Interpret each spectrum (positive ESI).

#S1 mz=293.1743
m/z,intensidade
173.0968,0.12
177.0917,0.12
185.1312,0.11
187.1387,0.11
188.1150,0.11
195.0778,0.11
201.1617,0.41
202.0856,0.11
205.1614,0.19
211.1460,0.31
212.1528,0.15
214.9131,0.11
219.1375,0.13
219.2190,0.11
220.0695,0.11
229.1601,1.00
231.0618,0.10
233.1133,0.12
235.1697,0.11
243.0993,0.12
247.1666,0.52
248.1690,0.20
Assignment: The ion is C17H25O4+. Some main peaks are unassigned, so the spectrum may be mixed. RT 4.3 min.

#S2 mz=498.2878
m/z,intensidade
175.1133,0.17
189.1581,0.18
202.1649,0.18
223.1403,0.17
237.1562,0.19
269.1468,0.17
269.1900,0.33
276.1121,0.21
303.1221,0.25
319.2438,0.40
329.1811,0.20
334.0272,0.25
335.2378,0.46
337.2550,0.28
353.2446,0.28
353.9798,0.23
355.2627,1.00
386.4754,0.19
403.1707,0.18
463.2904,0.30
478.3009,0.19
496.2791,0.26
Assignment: Best ion formula, uncertain: C26H44NO6S+. RT 4.5 min.

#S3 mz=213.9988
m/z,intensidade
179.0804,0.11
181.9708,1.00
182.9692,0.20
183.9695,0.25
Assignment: Likely inorganic or metal-containing ion. RT 4.5 min.

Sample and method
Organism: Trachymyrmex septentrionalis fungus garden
Acquired on: maXis
Material: fungus garden
Extract: dichloromethane/methanol
Method: C18 reversed phase, ESI, maXis Q-TOF
Data set: NSF T septentrionalis Fungus Gardens Extracts 01
